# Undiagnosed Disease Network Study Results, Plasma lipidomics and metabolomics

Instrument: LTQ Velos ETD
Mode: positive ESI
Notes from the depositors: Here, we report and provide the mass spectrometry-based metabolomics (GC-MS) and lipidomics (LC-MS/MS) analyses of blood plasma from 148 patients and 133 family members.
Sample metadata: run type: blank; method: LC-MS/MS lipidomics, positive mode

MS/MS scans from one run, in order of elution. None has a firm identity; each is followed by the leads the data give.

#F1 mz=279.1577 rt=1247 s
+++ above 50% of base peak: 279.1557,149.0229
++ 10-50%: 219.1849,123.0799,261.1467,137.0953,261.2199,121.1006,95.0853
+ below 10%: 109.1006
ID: Ion C16H23O4+, likely [M+H]+ of C16H22O4; structure open.
Ranked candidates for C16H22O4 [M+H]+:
- 0.26 Dibutyl phthalate, CCCCOC(=O)c1ccccc1C(=O)OCCCC
- 0.08 Octyl hydrogen phthalate, CCCCCCCCOC(=O)c1ccccc1C(=O)O
- 0.03 Diisobutyl phthalate, CC(C)COC(=O)c1ccccc1C(=O)OCC(C)C
- 0.63 not listed

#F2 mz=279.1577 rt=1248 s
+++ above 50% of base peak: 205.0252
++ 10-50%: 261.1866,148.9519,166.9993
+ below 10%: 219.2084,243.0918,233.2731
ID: The ion is C16H23O4+. This scan alone may not settle the call. Much of the strong signal is not assigned to this ion.

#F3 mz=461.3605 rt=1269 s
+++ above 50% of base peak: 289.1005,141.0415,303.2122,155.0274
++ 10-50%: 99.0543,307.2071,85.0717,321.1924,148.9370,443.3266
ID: Ion formula probably C29H49O4+. This scan alone may not settle the call. Much of the strong signal is not assigned to this ion.

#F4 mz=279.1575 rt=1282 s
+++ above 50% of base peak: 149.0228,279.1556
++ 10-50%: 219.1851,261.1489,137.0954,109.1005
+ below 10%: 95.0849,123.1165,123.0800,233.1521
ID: Ion C16H23O4+, likely [M+H]+ of C16H22O4; structure open. Likely class: Benzene and substituted derivatives.
Ranked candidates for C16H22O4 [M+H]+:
- 0.16 Dibutyl phthalate, CCCCOC(=O)c1ccccc1C(=O)OCCCC
- 0.08 Octyl hydrogen phthalate, CCCCCCCCOC(=O)c1ccccc1C(=O)O
- 0.05 MEHP, CCCCC(CC)COC(=O)c1ccccc1C(=O)O
- 0.05 Diisobutyl phthalate, CC(C)COC(=O)c1ccccc1C(=O)OCC(C)C
- 0.66 not listed

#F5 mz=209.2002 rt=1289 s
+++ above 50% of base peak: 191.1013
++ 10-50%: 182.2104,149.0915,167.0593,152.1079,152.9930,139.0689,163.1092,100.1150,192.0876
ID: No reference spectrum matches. No confident formula.

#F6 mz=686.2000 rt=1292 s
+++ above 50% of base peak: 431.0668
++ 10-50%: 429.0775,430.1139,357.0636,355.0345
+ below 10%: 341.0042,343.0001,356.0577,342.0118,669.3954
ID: Likely siloxane background ion. This scan alone may not settle the call.

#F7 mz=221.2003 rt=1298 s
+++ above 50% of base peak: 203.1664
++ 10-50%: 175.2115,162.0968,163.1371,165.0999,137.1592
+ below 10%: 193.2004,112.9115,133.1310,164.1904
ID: Ion formula probably C14H25N2+.

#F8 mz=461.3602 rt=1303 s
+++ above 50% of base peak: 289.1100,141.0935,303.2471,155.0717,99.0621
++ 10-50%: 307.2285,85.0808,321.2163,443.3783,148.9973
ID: Ion formula probably C29H49O4+. This scan alone may not settle the call. Much of the strong signal is not assigned to this ion.

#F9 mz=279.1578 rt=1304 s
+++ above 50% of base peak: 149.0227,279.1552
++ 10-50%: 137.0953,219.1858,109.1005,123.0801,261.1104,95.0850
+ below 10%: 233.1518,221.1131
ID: Ion C16H23O4+, likely [M+H]+ of C16H22O4; structure open. Likely class: Benzene and substituted derivatives.
Ranked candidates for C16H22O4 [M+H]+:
- 0.16 Octyl hydrogen phthalate, CCCCCCCCOC(=O)c1ccccc1C(=O)O
- 0.07 Dibutyl phthalate, CCCCOC(=O)c1ccccc1C(=O)OCCCC
- 0.05 MEHP, CCCCC(CC)COC(=O)c1ccccc1C(=O)O
- 0.05 Diisobutyl phthalate, CC(C)COC(=O)c1ccccc1C(=O)OCC(C)C
- 0.67 not listed

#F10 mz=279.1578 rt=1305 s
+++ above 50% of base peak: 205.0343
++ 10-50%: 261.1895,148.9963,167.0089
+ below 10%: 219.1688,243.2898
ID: The ion is C16H23O4+. This scan alone may not settle the call. Much of the strong signal is not assigned to this ion.

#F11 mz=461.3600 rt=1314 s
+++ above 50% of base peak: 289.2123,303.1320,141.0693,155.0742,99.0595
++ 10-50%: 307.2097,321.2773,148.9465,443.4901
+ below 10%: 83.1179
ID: Ion formula probably C29H49O4+. This scan alone may not settle the call. Much of the strong signal is not assigned to this ion.

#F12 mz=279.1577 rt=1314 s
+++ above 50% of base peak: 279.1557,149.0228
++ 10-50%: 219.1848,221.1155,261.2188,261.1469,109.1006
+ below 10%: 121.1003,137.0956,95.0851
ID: Ion C16H23O4+, likely [M+H]+ of C16H22O4; structure open.
Ranked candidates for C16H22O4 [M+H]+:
- 0.30 Dibutyl phthalate, CCCCOC(=O)c1ccccc1C(=O)OCCCC
- 0.05 Octyl hydrogen phthalate, CCCCCCCCOC(=O)c1ccccc1C(=O)O
- 0.03 Diisobutyl phthalate, CC(C)COC(=O)c1ccccc1C(=O)OCC(C)C
- 0.62 not listed

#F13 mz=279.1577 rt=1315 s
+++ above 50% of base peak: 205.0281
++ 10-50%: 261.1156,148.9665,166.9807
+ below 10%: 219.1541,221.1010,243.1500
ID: The ion is C16H23O4+. This scan alone may not settle the call. Much of the strong signal is not assigned to this ion.

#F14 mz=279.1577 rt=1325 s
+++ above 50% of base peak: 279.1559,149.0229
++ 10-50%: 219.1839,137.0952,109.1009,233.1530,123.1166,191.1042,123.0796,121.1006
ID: Ion C16H23O4+, likely [M+H]+ of C16H22O4; structure open.
Ranked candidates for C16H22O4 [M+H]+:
- 0.16 Dibutyl phthalate, CCCCOC(=O)c1ccccc1C(=O)OCCCC
- 0.04 Octyl hydrogen phthalate, CCCCCCCCOC(=O)c1ccccc1C(=O)O
- 0.80 not listed

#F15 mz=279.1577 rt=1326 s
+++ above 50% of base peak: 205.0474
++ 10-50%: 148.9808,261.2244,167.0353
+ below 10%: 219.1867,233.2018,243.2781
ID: The ion is C16H23O4+. This scan alone may not settle the call. Much of the strong signal is not assigned to this ion.

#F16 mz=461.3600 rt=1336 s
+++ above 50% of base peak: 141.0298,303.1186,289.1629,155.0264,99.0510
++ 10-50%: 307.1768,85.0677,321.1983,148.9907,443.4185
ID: Ion formula probably C29H49O4+. This scan alone may not settle the call. Much of the strong signal is not assigned to this ion.

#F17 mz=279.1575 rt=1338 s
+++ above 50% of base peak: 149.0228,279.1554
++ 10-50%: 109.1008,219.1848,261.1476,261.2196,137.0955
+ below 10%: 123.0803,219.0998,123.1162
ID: Ion C16H23O4+, likely [M+H]+ of C16H22O4; structure open.
Ranked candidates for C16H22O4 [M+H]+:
- 0.18 Dibutyl phthalate, CCCCOC(=O)c1ccccc1C(=O)OCCCC
- 0.03 Octyl hydrogen phthalate, CCCCCCCCOC(=O)c1ccccc1C(=O)O
- 0.03 Diisobutyl phthalate, CC(C)COC(=O)c1ccccc1C(=O)OCC(C)C
- 0.76 not listed

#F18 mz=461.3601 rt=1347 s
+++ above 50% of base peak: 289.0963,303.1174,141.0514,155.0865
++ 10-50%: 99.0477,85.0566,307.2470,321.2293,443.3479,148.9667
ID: Ion formula probably C29H49O4+. This scan alone may not settle the call. Much of the strong signal is not assigned to this ion.

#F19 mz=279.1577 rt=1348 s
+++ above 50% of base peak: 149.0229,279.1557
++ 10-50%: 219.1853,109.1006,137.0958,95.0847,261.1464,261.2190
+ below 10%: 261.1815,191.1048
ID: Ion C16H23O4+, likely [M+H]+ of C16H22O4; structure open.
Ranked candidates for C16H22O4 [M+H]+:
- 0.16 Dibutyl phthalate, CCCCOC(=O)c1ccccc1C(=O)OCCCC
- 0.08 Octyl hydrogen phthalate, CCCCCCCCOC(=O)c1ccccc1C(=O)O
- 0.04 Diisobutyl phthalate, CC(C)COC(=O)c1ccccc1C(=O)OCC(C)C
- 0.72 not listed

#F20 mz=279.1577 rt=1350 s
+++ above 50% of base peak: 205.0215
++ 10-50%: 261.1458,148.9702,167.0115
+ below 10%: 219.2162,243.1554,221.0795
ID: The ion is C16H23O4+. This scan alone may not settle the call. Much of the strong signal is not assigned to this ion.

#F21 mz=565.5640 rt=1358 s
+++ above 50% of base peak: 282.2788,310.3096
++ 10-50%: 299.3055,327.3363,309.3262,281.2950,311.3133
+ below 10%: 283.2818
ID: Likely N-[2-(hexadecanoylamino)ethyl]octadecanamide, CCCCCCCCCCCCCCCCCC(=O)NCCNC(=O)CCCCCCCCCCCCCCC or a close isomer (C36H72N2O2, [M+H]+). Likely class: Fatty Acyls.
Ranked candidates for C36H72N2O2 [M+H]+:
- 0.73 N-[2-(hexadecanoylamino)ethyl]octadecanamide, CCCCCCCCCCCCCCCCCC(=O)NCCNC(=O)CCCCCCCCCCCCCCC
- 0.27 not listed

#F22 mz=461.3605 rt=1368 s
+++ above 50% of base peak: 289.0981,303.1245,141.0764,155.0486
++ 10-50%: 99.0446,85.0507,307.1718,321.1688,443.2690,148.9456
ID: Ion formula probably C29H49O4+. This scan alone may not settle the call. Much of the strong signal is not assigned to this ion.

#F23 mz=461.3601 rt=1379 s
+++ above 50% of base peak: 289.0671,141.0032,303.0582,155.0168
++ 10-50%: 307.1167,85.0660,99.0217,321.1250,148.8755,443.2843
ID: Ion formula probably C29H49O4+. This scan alone may not settle the call. Much of the strong signal is not assigned to this ion.

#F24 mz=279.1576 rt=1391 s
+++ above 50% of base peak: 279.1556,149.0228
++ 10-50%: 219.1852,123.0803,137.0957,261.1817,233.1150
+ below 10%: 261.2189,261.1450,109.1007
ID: Ion C16H23O4+, likely [M+H]+ of C16H22O4; structure open.
Ranked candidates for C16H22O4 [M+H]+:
- 0.16 Dibutyl phthalate, CCCCOC(=O)c1ccccc1C(=O)OCCCC
- 0.07 Octyl hydrogen phthalate, CCCCCCCCOC(=O)c1ccccc1C(=O)O
- 0.77 not listed

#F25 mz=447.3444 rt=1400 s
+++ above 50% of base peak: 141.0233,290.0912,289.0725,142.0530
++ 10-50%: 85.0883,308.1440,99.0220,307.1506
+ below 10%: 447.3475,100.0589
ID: Ion formula probably C28H47O4+. This scan alone may not settle the call. Much of the strong signal is not assigned to this ion.

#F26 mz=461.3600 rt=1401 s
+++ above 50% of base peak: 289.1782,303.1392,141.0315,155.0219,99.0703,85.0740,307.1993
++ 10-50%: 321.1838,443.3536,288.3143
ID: Ion formula probably C29H49O4+. This scan alone may not settle the call. Much of the strong signal is not assigned to this ion.

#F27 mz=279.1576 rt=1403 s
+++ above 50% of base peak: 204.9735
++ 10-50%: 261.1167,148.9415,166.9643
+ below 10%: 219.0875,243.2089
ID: The ion is C16H23O4+. This scan alone may not settle the call. Much of the strong signal is not assigned to this ion.

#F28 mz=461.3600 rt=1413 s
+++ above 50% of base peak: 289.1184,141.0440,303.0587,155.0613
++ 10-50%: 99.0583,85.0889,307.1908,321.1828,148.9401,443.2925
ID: Ion formula probably C29H49O4+. This scan alone may not settle the call. Much of the strong signal is not assigned to this ion.

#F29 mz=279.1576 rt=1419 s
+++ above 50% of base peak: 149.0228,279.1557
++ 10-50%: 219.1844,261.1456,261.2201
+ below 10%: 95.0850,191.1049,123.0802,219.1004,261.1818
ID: Ion C16H23O4+, likely [M+H]+ of C16H22O4; structure open.
Ranked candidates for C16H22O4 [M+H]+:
- 0.16 Dibutyl phthalate, CCCCOC(=O)c1ccccc1C(=O)OCCCC
- 0.04 Octyl hydrogen phthalate, CCCCCCCCOC(=O)c1ccccc1C(=O)O
- 0.80 not listed

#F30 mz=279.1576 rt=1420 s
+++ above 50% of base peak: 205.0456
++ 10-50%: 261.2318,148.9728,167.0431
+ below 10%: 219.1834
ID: The ion is C16H23O4+. This scan alone may not settle the call. Much of the strong signal is not assigned to this ion.
